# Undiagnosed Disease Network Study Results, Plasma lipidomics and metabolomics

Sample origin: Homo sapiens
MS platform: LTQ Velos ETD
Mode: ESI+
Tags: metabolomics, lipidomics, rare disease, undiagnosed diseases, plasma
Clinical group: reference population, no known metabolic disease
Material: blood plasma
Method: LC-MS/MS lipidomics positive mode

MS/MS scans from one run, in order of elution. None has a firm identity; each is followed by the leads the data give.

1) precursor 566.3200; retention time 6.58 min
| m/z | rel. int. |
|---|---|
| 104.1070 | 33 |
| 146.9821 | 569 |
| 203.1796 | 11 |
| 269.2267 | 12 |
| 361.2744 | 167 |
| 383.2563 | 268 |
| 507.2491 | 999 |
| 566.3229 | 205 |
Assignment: Likely the lipid LPC 20:4 (C28H50NO7P, [M+Na]+).
Assigned peaks: 566.3229 precursor; 507.2491 C25H41NaO7P+; 361.2744 C23H37O3+; 146.9821 C2H5NaO4P+

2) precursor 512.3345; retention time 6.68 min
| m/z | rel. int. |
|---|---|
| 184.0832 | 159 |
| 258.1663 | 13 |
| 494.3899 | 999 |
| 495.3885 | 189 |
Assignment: Ion formula C24H51NO8P+; adduct and structure open. A better scan would help confirm this. Much of the strong signal is not assigned to this ion.

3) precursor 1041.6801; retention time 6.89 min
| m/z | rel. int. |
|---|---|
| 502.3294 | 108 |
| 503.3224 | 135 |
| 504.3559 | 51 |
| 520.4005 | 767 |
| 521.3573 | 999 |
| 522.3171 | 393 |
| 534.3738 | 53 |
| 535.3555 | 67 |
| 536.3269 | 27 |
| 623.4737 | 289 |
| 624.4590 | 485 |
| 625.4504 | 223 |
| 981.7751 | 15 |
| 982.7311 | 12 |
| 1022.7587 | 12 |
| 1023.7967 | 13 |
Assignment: Tentative composition C52H101N2O14P2+. What was isolated is the M+2 isotope of that ion.

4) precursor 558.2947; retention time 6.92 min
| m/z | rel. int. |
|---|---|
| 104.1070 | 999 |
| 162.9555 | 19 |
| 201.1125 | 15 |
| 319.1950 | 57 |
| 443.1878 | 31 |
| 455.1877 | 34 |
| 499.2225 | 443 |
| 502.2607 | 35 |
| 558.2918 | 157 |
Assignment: Likely the lipid LPC 18:2 (C26H50NO7P, [M+K]+). This ion alone may not settle the call.
Assigned peaks: 558.2918 precursor; 499.2225 C23H41KO7P+; 104.1070 C5H14NO+

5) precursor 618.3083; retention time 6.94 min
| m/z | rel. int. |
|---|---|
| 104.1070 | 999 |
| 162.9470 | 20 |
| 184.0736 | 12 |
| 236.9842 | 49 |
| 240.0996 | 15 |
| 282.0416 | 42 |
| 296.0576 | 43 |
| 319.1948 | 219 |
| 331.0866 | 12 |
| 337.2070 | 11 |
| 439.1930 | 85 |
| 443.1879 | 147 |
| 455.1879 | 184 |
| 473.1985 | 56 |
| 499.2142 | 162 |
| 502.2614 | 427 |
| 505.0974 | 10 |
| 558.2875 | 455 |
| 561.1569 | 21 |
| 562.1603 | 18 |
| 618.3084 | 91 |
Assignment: Precursor loses C2H4O2 to 558.2875. Low-mass fragments fit 104.1070 C5H14NO+. Commonly read as 104.1070 (choline), though other structures fit.

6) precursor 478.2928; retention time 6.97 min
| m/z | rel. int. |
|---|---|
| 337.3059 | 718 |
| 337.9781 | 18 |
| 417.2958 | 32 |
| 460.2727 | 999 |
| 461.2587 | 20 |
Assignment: Ion formula C23H45NO7P+; adduct and structure open. A better scan would help confirm this. Much of the strong signal is not assigned to this ion.

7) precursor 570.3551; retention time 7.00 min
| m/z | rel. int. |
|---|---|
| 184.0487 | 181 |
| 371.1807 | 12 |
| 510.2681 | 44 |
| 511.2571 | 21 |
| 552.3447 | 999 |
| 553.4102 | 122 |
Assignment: Likely the lipid LPC 22:5 (C30H52NO7P, [M+H]+). A better scan would help confirm this.
Assigned peaks: 552.3447 C30H51NO6P+

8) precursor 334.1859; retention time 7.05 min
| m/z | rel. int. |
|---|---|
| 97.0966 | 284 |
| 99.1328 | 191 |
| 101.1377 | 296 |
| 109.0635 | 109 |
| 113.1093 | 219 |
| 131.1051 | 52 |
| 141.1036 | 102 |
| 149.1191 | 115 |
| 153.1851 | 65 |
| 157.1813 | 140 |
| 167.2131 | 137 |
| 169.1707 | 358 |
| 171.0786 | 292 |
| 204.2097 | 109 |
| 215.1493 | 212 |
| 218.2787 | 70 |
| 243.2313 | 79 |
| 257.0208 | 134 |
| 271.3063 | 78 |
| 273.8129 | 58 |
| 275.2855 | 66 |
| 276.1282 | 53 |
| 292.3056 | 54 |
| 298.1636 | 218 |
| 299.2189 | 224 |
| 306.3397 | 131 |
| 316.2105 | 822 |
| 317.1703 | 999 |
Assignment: Ion formula C15H28NO7+; adduct and structure open. A better scan would help confirm this.

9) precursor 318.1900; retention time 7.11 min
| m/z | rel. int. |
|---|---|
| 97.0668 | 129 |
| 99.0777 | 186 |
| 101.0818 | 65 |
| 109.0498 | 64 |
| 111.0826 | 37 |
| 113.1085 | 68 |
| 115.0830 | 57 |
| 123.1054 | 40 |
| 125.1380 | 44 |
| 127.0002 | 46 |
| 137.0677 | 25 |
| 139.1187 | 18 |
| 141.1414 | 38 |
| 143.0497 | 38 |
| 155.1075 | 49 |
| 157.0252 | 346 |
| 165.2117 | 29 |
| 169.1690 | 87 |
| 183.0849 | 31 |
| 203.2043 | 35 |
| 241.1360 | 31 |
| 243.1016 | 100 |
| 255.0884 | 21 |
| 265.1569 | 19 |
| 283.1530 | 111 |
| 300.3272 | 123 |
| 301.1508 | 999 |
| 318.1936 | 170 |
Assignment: Ion formula C15H28NO6+; adduct and structure open. A better scan would help confirm this.

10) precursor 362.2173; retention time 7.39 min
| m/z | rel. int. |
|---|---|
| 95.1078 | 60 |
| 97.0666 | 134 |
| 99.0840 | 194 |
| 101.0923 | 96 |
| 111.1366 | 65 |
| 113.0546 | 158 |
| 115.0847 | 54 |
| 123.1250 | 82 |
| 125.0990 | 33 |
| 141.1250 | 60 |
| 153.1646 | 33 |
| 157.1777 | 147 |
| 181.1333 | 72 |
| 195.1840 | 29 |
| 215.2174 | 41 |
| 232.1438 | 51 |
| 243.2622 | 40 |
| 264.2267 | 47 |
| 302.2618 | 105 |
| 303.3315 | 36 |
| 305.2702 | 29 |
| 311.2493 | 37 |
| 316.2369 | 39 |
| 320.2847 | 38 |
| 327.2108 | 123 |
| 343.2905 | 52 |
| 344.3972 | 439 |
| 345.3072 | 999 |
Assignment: Ion formula C17H32NO7+; adduct and structure open. A better scan would help confirm this.

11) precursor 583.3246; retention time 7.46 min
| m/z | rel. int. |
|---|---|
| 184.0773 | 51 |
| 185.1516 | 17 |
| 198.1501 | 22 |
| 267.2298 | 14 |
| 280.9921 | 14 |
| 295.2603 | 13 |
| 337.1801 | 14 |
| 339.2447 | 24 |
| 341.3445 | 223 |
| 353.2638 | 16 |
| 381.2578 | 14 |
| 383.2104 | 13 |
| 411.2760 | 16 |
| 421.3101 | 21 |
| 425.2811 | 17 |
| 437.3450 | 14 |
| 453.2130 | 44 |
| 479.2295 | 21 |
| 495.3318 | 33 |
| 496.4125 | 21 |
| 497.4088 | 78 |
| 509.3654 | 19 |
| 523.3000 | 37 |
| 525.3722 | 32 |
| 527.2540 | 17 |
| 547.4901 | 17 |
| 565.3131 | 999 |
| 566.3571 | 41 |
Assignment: Tentative composition C32H48NaO8+.
Assigned peaks: 565.3131 C32H46NaO7+

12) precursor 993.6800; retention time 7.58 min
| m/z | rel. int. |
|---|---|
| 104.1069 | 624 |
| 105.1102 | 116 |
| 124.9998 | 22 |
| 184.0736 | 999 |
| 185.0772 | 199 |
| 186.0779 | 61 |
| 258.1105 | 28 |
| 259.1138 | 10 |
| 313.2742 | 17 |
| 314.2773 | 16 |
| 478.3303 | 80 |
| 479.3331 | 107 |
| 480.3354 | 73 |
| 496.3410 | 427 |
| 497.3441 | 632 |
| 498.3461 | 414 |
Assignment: Tentative composition C48H101N2O14P2+. What was isolated is the M+2 isotope of that ion.

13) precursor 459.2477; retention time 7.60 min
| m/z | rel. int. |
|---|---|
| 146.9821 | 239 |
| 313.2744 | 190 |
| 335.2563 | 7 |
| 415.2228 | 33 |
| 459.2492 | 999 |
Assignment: Tentatively C=COP(=O)(O)OCC(O)COC(=O)CCCCCCCCCCCCCCC or a related isomer (C21H41O7P, [M+Na]+). Class: Glycerophospholipids.
Chance of each structure for C21H41O7P [M+Na]+: C=COP(=O)(O)OCC(O)COC(=O)CCCCCCCCCCCCCCC 0.25; CCCCCCCCCCCCCCCC(=O)OCC(O)COP1(=O)OCCO1 (in silico) 0.10; something else 0.65
Assigned peaks: 459.2492 precursor; 313.2744 C19H37O3+; 146.9821 C2H5NaO4P+

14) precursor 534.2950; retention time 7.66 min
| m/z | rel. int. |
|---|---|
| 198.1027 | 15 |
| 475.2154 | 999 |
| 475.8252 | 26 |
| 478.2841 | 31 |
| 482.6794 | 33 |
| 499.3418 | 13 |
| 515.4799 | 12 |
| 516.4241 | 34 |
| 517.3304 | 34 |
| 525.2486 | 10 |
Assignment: Ion formula C24H50KNO7P+; adduct and structure open. A better scan would help confirm this. Much of the strong signal is not assigned to this ion.

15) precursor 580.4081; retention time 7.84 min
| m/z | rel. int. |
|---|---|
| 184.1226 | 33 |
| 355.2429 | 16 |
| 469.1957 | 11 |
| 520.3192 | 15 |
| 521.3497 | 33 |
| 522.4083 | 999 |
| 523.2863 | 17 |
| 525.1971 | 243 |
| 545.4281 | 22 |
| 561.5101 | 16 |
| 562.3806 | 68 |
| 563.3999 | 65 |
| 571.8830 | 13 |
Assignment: Tentative composition C28H59N3O7P+. A better scan would help confirm this.
